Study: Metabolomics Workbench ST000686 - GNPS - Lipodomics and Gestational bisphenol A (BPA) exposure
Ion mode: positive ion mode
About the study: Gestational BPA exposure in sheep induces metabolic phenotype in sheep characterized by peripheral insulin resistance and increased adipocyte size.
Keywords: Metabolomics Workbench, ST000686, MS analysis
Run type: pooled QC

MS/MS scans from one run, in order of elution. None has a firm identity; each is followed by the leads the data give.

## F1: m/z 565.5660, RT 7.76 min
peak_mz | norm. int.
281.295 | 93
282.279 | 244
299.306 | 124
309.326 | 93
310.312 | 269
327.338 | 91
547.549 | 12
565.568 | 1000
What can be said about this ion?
Likely N-[2-(hexadecanoylamino)ethyl]octadecanamide, CCCCCCCCCCCCCCCCCC(=O)NCCNC(=O)CCCCCCCCCCCCCCC or a close isomer (C36H72N2O2, [M+H]+). Likely class: Fatty Acyls.
Ranked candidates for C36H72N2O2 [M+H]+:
  N-[2-(hexadecanoylamino)ethyl]octadecanamide, CCCCCCCCCCCCCCCCCC(=O)NCCNC(=O)CCCCCCCCCCCCCCC 0.73
  other 0.27
Peak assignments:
  m/z 281.295 C18H37N2+
  m/z 282.279 C18H36NO+
  m/z 299.306 C18H39N2O+
  m/z 309.326 C20H41N2+
  m/z 310.312 C20H40NO+
  m/z 327.338 C20H43N2O+
  m/z 565.568 precursor

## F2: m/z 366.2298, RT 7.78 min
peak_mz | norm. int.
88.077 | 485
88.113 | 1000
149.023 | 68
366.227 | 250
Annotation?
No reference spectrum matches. Candidate ion formulas, none certain: C20H32NO5+ 0.28. By mass alone: 88.113 C5H14N+, 88.077 C4H10NO+.

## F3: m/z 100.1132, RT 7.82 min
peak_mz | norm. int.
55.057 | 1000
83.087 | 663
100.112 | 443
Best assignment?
Composition C6H14N+; not identified further.

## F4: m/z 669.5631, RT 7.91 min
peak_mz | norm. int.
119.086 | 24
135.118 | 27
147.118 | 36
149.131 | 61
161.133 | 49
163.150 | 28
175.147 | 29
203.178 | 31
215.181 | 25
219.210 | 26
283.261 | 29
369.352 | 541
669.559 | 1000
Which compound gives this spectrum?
Ion formula probably C47H73O2+.
Ranked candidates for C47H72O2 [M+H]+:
  CC(C=CC1=C(C)CCCC1(C)C)=CC=CC(C)=CC(=O)OC1CCC2(C)C(=CCC3C4CC(C(C)CCCC(C)C)CC4(C)CCC32)C1 0.28
  CC(C=CC1=C(C)CCCC1(C)C)=CC=CC(C)=CC(=O)OC1CCC2(C)C(=CCC3C2CCC2(C)C(C(C)CCCC(C)C)CCC32)C1 0.13
  other 0.59
Peak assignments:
  m/z 119.086 C9H11+
  m/z 149.131 C11H17+
  m/z 161.133 C12H17+
  m/z 175.147 C13H19+
  m/z 203.178 C15H23+
  m/z 219.210 C16H27+
  m/z 283.261 C18H35O2+
  m/z 369.352 C27H45+
  m/z 669.559 precursor

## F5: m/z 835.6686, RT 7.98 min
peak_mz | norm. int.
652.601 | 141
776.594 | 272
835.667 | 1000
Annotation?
Likely the lipid SM 42:2;O2 (C47H93N2O6P, [M+Na]+).
Peak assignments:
  m/z 776.594 C44H84NNaO6P+ loss of C3H9N
  m/z 835.667 precursor

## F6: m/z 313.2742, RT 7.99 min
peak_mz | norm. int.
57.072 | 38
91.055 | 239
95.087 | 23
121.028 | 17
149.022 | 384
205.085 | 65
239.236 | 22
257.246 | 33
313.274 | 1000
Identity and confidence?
Composition C19H37O3+; not identified further.

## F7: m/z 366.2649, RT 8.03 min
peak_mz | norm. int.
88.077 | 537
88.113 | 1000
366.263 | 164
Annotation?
Ion formula probably C21H36NO4+.
Peak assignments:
  m/z 88.077 C4H10NO+
  m/z 88.113 C5H14N+
  m/z 366.263 precursor

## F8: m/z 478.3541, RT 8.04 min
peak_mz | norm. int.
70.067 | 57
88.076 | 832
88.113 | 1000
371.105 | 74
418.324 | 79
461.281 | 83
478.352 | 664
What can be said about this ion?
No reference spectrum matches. No confident formula. By mass alone: 88.113 C5H14N+, 88.076 C4H10NO+.
